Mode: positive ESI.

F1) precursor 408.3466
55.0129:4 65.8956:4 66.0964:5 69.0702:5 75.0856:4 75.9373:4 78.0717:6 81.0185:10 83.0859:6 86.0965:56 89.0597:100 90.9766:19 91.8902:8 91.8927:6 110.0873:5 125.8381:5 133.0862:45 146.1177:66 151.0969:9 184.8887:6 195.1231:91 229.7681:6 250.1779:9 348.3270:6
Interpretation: Ion formula probably C25H46NO3+. Eluted at 7.1 min.
Peaks:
  69.0702 C5H9+
  83.0859 C6H11+
  86.0965 C5H12N+
  146.1177 C7H16NO2+
  348.3270 C23H42NO+ loss of C2H4O2

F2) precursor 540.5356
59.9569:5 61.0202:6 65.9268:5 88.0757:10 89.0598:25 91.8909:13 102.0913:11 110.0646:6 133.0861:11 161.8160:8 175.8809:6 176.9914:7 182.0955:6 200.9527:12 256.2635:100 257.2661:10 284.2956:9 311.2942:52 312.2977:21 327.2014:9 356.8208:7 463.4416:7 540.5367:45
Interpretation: Ion formula probably C34H70NO3+. Eluted at 7.3 min.
Peaks:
  88.0757 C4H10NO+
  102.0913 C5H12NO+
  256.2635 C16H34NO+
  284.2956 C18H38NO+
  311.2942 C20H39O2+
  540.5367 C34H70NO3+ (precursor)

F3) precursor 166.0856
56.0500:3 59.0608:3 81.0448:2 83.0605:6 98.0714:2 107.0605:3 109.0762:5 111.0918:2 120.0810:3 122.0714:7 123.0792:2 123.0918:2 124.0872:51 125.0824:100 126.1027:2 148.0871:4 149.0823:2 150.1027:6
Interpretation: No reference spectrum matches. No confident formula. Fragments with one fitting formula: 125.0824 C5H9N4+, 124.0872 C6H10N3+, 122.0714 C6H8N3+. Eluted at 7.5 min.

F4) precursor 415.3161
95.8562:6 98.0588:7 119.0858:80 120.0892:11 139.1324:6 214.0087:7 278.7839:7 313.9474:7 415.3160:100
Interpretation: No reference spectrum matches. Formula candidates: C22H43N2O5+ (score 0.13, explains 44%). Fragments with one fitting formula: 119.0858 C9H11+. Eluted at 7.9 min.

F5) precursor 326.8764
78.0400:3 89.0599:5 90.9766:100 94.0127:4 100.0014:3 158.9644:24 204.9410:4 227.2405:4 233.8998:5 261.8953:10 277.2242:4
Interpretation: Likely salt cluster ion: C2H6O6Cl2Na4K+. Eluted at 8.0 min.

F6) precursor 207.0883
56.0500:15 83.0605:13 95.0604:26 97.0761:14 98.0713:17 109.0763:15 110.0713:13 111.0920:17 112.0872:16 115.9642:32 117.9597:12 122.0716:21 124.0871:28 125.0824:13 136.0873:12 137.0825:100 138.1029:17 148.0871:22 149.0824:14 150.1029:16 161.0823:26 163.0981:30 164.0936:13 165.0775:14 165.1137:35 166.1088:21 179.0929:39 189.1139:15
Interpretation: Ion formula probably C9H11N4O2+. Eluted at 8.2 min.
Peaks:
  56.0500 C3H6N+
  83.0605 C4H7N2+
  95.0604 C5H7N2+
  97.0761 C5H9N2+
  98.0713 C4H8N3+
  109.0763 C6H9N2+ loss of C3H2N2O2
  110.0713 C5H8N3+ loss of C4H3NO2
  111.0920 C6H11N2+ loss of C3N2O2
  122.0716 C6H8N3+ loss of C3H3NO2
  124.0871 C6H10N3+ loss of C3HNO2
  125.0824 C5H9N4+ loss of C4H2O2
  136.0873 C7H10N3+ loss of C2HNO2
  137.0825 C6H9N4+ loss of C3H2O2
  148.0871 C8H10N3+ loss of CHNO2
  149.0824 C7H9N4+ loss of C2H2O2
  161.0823 C8H9N4+ loss of CH2O2
  163.0981 C8H11N4+ loss of CO2
  165.0775 C7H9N4O+ loss of C2H2O
  179.0929 C8H11N4O+ loss of CO

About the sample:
Source: Homo sapiens
Instrument: Q Exactive
Preparation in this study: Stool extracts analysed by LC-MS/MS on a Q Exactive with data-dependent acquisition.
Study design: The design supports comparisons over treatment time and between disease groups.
Time: week 2
Clinical group: Crohn's disease
Material: feces
Project: Untargeted Metabolomics Samples UCSD
Tags: untargeted metabolomics, LCMS
